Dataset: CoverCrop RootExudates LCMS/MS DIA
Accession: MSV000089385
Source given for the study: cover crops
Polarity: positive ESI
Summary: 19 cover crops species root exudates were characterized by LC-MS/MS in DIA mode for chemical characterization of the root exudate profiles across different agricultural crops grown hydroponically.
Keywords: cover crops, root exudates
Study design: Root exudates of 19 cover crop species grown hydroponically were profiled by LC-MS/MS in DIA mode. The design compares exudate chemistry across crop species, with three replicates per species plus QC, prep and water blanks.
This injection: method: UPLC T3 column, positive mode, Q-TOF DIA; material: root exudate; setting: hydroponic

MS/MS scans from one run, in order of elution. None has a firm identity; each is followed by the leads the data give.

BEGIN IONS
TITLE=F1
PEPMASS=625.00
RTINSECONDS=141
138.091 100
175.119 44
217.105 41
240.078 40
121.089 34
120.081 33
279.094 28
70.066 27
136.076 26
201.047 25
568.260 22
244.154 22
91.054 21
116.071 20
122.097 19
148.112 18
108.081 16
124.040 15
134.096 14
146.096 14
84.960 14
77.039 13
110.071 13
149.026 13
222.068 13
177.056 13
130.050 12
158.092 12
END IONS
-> Likely inorganic or metal-containing ion. A better scan would help confirm this.

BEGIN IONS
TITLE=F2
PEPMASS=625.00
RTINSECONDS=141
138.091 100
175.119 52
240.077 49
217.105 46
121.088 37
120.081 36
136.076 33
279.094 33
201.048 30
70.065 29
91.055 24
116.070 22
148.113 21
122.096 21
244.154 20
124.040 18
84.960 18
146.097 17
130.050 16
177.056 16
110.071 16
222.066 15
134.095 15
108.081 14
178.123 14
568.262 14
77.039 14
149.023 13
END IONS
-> Likely inorganic or metal-containing ion. A better scan would help confirm this.

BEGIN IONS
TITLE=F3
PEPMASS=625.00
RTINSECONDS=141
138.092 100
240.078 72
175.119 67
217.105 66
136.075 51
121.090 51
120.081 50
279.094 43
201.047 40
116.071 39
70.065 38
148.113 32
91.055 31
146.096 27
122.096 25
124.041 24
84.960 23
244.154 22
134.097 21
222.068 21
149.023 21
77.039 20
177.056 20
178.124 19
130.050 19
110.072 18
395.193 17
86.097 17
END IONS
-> Likely inorganic or metal-containing ion. A better scan would help confirm this.

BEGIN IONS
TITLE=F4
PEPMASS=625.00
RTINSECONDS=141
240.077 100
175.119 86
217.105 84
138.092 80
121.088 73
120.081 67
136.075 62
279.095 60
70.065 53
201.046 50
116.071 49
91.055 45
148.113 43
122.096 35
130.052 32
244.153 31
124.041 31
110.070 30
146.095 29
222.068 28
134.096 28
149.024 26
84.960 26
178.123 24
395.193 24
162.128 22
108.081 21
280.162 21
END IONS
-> Likely inorganic or metal-containing ion. A better scan would help confirm this.

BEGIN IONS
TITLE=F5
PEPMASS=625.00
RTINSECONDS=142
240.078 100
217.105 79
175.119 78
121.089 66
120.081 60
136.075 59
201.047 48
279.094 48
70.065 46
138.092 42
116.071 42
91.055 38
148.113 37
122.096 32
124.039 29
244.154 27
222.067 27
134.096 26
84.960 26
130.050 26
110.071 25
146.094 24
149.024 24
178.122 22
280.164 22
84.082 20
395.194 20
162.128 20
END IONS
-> Likely inorganic or metal-containing ion. A better scan would help confirm this.

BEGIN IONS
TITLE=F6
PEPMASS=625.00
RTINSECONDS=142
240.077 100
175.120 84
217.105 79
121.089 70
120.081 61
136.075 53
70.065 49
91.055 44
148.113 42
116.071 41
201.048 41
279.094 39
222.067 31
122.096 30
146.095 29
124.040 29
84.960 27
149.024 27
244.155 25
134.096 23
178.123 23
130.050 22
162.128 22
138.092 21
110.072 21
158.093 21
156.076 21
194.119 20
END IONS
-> Likely inorganic or metal-containing ion. A better scan would help confirm this.

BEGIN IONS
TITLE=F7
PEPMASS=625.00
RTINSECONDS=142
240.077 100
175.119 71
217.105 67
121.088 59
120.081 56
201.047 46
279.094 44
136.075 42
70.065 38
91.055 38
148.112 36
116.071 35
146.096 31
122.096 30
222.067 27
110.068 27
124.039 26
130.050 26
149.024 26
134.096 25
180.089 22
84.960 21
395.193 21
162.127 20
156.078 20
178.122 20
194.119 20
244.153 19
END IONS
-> Likely inorganic or metal-containing ion. A better scan would help confirm this.

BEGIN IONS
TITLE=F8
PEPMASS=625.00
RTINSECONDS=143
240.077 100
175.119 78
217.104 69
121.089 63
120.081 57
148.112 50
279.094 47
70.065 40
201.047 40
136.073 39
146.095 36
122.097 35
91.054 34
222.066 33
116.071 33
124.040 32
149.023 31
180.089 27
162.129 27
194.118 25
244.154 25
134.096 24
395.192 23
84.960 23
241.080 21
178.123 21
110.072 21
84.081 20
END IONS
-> Likely inorganic or metal-containing ion. A better scan would help confirm this.

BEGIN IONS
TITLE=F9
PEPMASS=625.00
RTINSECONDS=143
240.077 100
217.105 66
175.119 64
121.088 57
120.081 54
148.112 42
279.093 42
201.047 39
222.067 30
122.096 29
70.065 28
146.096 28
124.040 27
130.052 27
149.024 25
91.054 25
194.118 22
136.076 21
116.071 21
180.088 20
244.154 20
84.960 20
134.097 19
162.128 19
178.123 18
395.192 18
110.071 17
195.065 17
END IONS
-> Likely inorganic or metal-containing ion. A better scan would help confirm this.

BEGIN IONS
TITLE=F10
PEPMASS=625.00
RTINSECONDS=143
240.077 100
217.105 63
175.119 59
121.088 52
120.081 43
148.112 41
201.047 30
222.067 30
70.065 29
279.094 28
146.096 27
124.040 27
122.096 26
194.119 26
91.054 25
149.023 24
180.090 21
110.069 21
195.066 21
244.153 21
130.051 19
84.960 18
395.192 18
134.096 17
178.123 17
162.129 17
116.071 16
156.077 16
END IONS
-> Likely inorganic or metal-containing ion. A better scan would help confirm this.

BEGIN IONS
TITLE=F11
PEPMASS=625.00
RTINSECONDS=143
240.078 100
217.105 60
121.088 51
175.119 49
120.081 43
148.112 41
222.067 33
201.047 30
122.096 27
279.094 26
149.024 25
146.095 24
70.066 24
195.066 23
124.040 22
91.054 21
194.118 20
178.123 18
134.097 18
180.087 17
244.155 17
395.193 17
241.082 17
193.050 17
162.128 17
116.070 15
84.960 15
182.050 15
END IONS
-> Likely inorganic or metal-containing ion. A better scan would help confirm this.

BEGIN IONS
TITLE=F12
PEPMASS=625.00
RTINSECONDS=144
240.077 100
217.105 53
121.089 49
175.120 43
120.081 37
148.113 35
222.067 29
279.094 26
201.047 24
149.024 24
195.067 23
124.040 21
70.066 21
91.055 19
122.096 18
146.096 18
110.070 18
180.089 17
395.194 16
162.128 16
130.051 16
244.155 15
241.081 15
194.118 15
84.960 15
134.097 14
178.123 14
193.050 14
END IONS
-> Likely inorganic or metal-containing ion. A better scan would help confirm this.

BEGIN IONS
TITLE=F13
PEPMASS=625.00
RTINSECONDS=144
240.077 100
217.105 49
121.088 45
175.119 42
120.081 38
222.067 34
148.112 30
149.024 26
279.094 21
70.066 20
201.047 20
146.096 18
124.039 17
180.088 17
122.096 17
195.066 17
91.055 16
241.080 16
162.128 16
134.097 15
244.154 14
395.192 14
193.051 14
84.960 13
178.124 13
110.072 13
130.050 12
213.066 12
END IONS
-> Likely inorganic or metal-containing ion. A better scan would help confirm this.

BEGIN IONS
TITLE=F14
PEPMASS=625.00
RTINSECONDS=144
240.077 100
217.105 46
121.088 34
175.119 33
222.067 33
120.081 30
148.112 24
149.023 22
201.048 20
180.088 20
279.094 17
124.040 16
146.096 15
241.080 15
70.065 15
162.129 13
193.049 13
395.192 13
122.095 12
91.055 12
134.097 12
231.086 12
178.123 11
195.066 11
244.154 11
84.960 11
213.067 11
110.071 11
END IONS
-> Likely inorganic or metal-containing ion. A better scan would help confirm this.

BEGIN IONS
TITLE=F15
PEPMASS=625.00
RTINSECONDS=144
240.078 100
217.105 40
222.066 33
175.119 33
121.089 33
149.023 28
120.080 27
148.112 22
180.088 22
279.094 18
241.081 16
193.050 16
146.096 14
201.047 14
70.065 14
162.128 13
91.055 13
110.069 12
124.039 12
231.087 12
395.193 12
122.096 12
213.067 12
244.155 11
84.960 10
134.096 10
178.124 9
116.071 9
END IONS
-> Likely inorganic or metal-containing ion. A better scan would help confirm this.

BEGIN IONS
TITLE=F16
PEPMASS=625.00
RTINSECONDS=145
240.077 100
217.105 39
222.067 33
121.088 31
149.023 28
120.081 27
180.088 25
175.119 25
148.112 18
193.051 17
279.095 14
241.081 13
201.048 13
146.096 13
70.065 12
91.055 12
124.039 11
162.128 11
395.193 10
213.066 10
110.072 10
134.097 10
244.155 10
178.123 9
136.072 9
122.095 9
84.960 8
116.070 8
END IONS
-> Likely inorganic or metal-containing ion. A better scan would help confirm this.

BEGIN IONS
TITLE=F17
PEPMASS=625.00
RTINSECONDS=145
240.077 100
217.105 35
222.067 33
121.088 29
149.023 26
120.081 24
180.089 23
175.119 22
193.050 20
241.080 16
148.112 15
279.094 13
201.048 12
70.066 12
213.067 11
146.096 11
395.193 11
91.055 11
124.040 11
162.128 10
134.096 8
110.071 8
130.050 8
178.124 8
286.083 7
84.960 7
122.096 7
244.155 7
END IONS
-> Likely inorganic or metal-containing ion. A better scan would help confirm this.

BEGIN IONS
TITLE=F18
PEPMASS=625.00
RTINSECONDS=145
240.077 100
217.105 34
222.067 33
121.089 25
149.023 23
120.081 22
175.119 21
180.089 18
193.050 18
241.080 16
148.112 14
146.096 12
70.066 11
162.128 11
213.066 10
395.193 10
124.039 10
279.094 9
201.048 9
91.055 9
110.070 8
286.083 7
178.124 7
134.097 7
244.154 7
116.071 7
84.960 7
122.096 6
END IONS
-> Likely inorganic or metal-containing ion. A better scan would help confirm this.

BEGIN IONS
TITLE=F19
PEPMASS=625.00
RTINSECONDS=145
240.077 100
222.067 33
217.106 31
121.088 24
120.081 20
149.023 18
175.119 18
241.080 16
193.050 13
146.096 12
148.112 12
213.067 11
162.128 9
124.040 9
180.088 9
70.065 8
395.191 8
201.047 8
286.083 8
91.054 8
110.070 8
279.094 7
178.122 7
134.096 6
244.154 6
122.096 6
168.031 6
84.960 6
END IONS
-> Likely inorganic or metal-containing ion. A better scan would help confirm this.
